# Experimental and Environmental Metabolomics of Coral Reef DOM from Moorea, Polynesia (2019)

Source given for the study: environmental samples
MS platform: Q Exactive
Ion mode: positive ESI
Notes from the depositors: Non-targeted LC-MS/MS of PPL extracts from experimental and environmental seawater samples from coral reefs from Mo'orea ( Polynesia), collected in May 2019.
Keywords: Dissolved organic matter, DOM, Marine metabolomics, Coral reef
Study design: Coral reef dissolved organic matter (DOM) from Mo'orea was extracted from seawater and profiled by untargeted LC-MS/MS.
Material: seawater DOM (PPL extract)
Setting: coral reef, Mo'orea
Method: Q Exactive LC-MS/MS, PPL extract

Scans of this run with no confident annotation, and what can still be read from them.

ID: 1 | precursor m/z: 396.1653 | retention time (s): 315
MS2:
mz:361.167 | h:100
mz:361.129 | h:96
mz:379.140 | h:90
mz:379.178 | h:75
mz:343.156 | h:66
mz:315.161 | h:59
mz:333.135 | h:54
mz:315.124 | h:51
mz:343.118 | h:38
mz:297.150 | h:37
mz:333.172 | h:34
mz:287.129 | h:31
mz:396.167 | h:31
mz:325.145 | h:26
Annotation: The ion is C19H26NO8+. Estimated probability 0.99.
Annotated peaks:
  396.167 C19H26NO8+ (precursor)
  379.140 C19H23O8+ loss of NH3
  361.129 C19H21O7+ loss of H2O + NH3
  343.118 C19H19O6+ loss of 2 H2O + NH3
  333.135 C18H21O6+ loss of CH5NO2
  315.124 C18H19O5+ loss of CH7NO3

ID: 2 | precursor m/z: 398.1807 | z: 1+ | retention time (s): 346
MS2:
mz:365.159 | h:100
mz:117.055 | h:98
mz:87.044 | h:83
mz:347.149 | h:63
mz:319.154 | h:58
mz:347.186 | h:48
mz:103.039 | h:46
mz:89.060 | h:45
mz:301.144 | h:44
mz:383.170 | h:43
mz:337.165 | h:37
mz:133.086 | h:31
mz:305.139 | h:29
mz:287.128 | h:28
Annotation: Likely formula C19H24O8 ([M+NH4]+, ion C19H28NO8+). Estimated probability 0.84.
Annotated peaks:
  337.165 C18H25O6+ loss of CH3NO2
  319.154 C18H23O5+ loss of CH5NO3
  305.139 C17H21O5+ loss of C2H7NO3
  301.144 C18H21O4+ loss of CH7NO4
  287.128 C17H19O4+ loss of C2H9NO4
  133.086 C6H13O3+
  117.055 C5H9O3+
  103.039 C4H7O3+
  89.060 C4H9O2+
  87.044 C4H7O2+

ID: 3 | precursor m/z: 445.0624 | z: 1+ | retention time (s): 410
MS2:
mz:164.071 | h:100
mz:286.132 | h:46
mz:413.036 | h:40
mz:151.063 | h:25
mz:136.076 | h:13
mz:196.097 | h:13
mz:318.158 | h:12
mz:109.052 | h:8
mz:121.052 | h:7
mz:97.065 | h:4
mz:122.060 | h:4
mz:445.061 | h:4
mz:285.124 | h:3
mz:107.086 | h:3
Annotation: Mass differences fit CH4O to 413.036. Fragments with one fitting formula: 136.076 C8H10NO+. Candidate ion formulas, none certain: C21H18ClN2O5S+ (score 0.38, explains 89%).

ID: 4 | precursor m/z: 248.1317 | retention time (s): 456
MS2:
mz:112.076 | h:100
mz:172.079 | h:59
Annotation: Best ion formula, uncertain: C11H22NO3S+. Estimated probability 0.64.
Annotated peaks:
  172.079 C8H14NOS+ loss of C3H8O2
  112.076 C6H10NO+ loss of C5H12O2S

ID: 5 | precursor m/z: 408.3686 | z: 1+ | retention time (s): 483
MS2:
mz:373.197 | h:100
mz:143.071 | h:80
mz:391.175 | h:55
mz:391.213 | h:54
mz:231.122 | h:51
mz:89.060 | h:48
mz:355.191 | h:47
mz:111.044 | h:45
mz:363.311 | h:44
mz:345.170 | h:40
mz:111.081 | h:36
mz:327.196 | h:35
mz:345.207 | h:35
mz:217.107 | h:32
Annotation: Mass differences fit C2H7N to 363.311. Fragments with one fitting formula: 143.071 C7H11O3+, 111.081 C7H11O+, 111.044 C6H7O2+, 89.060 C4H9O2+. Commonly read as 89.060 (polyethylene glycol unit), though other structures fit.

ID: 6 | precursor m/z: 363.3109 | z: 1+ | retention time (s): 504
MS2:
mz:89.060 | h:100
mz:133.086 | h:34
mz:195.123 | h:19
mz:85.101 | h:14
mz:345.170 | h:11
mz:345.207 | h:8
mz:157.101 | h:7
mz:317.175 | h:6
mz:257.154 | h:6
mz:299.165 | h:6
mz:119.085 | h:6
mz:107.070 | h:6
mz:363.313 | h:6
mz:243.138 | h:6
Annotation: Likely 3,6,9,12-Tetraoxatetracosan-1-ol, CCCCCCCCCCCCOCCOCCOCCOCCO or a close isomer (C20H42O5, [M+H]+). Estimated probability 0.74.
Annotated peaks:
  363.313 C20H43O5+ (precursor)
  195.123 C8H19O5+ loss of C12H24
  119.085 C9H11+
  107.070 C4H11O3+
  85.101 C6H13+
Possible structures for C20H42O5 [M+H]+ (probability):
  3,6,9,12-Tetraoxatetracosan-1-ol, CCCCCCCCCCCCOCCOCCOCCOCCO 11%
  something else 89%

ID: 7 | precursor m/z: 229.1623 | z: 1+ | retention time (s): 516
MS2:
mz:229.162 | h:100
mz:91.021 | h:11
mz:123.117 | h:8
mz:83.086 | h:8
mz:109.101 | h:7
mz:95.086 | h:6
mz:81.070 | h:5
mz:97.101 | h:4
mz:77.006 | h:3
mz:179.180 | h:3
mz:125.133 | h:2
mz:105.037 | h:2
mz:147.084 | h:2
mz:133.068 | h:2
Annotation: Best ion formula, uncertain: C13H25OS+. Estimated probability 0.67.
Annotated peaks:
  229.162 C13H25OS+ (precursor)
  179.180 C13H23+ loss of H2OS
  147.084 C7H15OS+ loss of C6H10
  133.068 C6H13OS+ loss of C7H12
  125.133 C9H17+ loss of C4H8OS
  123.117 C9H15+ loss of C4H10OS
  109.101 C8H13+ loss of C5H12OS
  105.037 C4H9OS+ loss of C9H16
  97.101 C7H13+ loss of C6H12OS
  95.086 C7H11+ loss of C6H14OS
  91.021 C3H7OS+ loss of C10H18
  83.086 C6H11+ loss of C7H14OS
  81.070 C6H9+ loss of C7H16OS
  77.006 C2H5OS+ loss of C11H20

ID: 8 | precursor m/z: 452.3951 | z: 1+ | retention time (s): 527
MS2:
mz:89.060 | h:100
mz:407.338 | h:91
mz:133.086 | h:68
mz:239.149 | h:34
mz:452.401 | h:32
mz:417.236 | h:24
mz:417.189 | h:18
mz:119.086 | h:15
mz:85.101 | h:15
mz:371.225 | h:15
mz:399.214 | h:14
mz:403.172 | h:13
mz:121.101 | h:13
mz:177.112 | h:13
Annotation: Best ion formula, uncertain: C24H54NO6+. Estimated probability 0.57.
Annotated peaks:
  407.338 C22H47O6+ loss of C2H7N
  239.149 C10H23O6+
  121.101 C9H13+
  119.086 C9H11+
  85.101 C6H13+
Possible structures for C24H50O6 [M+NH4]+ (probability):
  CCCCCCCCCCCCCCOCCOCCOCCOCCOCCO 13%
  something else 87%

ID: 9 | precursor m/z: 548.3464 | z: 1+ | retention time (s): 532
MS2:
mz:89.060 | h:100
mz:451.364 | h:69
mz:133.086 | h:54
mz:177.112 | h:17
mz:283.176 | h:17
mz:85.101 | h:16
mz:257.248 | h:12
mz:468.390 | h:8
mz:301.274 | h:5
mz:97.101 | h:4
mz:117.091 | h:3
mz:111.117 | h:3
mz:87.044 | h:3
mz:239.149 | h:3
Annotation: [M+NH4]+ of C24H50O10S; a weak lead is CCCCCCCCCCCCOCCOCCOCCOCCOCCOCCOS(=O)(=O)O or something close to it. Estimated probability 0.70.
Annotated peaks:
  451.364 C24H51O7+ loss of H3NO3S
  301.274 C18H37O3+
  283.176 C12H27O7+
  257.248 C16H33O2+
  177.112 C8H17O4+
  133.086 C6H13O3+
  89.060 C4H9O2+
  85.101 C6H13+
Possible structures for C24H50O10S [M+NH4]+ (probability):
  CCCCCCCCCCCCOCCOCCOCCOCCOCCOCCOS(=O)(=O)O 70%
  something else 30%

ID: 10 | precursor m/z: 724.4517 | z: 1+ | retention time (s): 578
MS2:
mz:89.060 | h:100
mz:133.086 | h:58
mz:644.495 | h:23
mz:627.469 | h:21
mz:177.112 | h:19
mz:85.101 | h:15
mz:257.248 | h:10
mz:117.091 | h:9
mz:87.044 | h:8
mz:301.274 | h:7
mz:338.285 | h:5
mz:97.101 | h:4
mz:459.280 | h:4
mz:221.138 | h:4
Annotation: [M+NH4]+ of C32H66O14S; a weak lead is CCCCCCCCCCCCOCCOCCOCCOCCOCCOCCOCCOCCOCCOCCOS(=O)(=O)O or something close to it. Estimated probability 0.66.
Annotated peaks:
  627.469 C32H67O11+ loss of H3NO3S
  338.285 C24H36N+
  301.274 C18H37O3+
  257.248 C16H33O2+
  177.112 C8H17O4+
  133.086 C6H13O3+
  117.091 C6H13O2+
  97.101 C7H13+
  89.060 C4H9O2+
  87.044 C4H7O2+
  85.101 C6H13+
Possible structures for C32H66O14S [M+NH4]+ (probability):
  CCCCCCCCCCCCOCCOCCOCCOCCOCCOCCOCCOCCOCCOCCOS(=O)(=O)O 66%
  something else 34%

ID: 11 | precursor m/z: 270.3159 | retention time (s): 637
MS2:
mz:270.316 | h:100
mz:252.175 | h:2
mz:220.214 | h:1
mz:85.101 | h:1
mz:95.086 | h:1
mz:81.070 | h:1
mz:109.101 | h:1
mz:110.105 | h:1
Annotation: Best ion formula, uncertain: C18H40N+. Possibly formed in the source.

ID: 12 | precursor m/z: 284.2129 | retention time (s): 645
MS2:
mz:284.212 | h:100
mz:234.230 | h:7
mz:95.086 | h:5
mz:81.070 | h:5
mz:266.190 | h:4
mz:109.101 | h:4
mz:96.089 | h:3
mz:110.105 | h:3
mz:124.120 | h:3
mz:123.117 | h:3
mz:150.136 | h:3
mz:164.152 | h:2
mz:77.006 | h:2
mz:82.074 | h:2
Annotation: Fragments with one fitting formula: 123.117 C9H15+, 109.101 C8H13+, 95.086 C7H11+, 81.070 C6H9+.

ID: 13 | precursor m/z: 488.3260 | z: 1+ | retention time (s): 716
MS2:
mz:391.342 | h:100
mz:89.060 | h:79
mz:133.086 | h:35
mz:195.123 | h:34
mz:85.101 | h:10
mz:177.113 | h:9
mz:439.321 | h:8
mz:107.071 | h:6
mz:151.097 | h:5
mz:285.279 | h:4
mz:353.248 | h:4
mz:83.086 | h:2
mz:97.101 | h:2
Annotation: Likely CCCCCCCCCCCCCCOCCOCCOCCOCCOS(=O)(=O)O or a close isomer (C22H46O8S, [M+NH4]+). Estimated probability 0.74.
Annotated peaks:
  391.342 C22H47O5+ loss of H3NO3S
  285.279 C18H37O2+
  195.123 C8H19O5+
  177.113 C8H17O4+
  151.097 C6H15O4+
  133.086 C6H13O3+
  107.071 C4H11O3+
  89.060 C4H9O2+
  85.101 C6H13+
Possible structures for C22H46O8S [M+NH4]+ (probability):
  CCCCCCCCCCCCCCOCCOCCOCCOCCOS(=O)(=O)O 74%
  something else 26%

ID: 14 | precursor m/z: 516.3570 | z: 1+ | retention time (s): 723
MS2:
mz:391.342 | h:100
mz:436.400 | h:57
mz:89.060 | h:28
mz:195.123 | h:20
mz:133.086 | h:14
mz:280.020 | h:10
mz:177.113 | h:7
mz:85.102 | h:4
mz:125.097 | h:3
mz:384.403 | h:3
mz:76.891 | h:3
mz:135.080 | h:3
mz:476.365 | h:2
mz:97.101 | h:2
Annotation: Best ion formula, uncertain: C24H54NO8S+. This spectrum alone may not be enough to confirm it. Estimated probability 0.58.
Annotated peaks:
  391.342 C22H47O5+ loss of C2H7NO3S
  195.123 C8H19O5+
  177.113 C8H17O4+
  133.086 C6H13O3+
  89.060 C4H9O2+
  85.102 C6H13+

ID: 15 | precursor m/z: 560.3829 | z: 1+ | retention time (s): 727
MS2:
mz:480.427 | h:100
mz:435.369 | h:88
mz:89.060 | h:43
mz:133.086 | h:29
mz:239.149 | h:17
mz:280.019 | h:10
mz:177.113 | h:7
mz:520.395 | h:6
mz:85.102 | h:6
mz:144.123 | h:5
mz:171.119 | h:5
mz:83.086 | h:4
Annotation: Mass differences fit SO3 to 480.427. Fragments with one fitting formula: 133.086 C6H13O3+, 89.060 C4H9O2+. Commonly read as 133.086 (polyethylene glycol unit), 89.060 (polyethylene glycol unit), though other structures fit.

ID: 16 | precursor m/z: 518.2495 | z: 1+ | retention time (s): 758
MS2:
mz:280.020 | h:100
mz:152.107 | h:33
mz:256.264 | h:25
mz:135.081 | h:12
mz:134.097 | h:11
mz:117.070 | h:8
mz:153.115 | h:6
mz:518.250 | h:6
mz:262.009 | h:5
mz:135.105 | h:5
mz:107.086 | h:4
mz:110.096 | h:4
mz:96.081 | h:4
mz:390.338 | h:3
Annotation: Fragments with one fitting formula: 152.107 C9H14NO+, 135.081 C9H11O+, 134.097 C9H12N+, 117.070 C9H9+.

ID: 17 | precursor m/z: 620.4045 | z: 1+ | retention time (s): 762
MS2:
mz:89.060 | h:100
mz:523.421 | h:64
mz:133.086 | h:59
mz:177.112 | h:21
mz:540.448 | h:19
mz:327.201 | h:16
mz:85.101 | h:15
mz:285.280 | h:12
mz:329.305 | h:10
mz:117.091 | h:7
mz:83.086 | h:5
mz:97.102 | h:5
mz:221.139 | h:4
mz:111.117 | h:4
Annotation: [M+NH4]+ of C28H58O11S; a weak lead is CCCCCCCCCCCCCCOCCOCCOCCOCCOCCOCCOCCOS(=O)(=O)O or something close to it. Likely class: Organic sulfuric acids and derivatives. Estimated probability 0.52.
Annotated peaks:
  523.421 C28H59O8+ loss of H3NO3S
  329.305 C20H41O3+
  327.201 C14H31O8+
  221.139 C10H21O5+
  177.112 C8H17O4+
  133.086 C6H13O3+
  117.091 C6H13O2+
  97.102 C7H13+
  89.060 C4H9O2+
  85.101 C6H13+
  83.086 C6H11+
Possible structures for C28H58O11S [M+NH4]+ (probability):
  CCCCCCCCCCCCCCOCCOCCOCCOCCOCCOCCOCCOS(=O)(=O)O 42%
  something else 58%

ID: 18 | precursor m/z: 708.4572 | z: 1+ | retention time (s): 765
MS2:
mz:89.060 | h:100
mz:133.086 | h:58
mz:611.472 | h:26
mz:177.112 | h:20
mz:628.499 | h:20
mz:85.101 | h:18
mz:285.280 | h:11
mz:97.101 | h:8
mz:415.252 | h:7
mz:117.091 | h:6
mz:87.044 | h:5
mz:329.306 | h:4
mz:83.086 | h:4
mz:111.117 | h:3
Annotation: [M+NH4]+ of C32H66O13S; a weak lead is CCCCCCCCCCCCCCOCCOCCOCCOCCOCCOCCOCCOCCOCCOS(=O)(=O)O or something close to it. Estimated probability 0.51.
Annotated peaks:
  611.472 C32H67O10+ loss of H3NO3S
  285.280 C18H37O2+
  177.112 C8H17O4+
  133.086 C6H13O3+
  117.091 C6H13O2+
  97.101 C7H13+
  89.060 C4H9O2+
  87.044 C4H7O2+
  85.101 C6H13+
Possible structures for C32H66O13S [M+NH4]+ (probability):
  CCCCCCCCCCCCCCOCCOCCOCCOCCOCCOCCOCCOCCOCCOS(=O)(=O)O 30%
  something else 70%
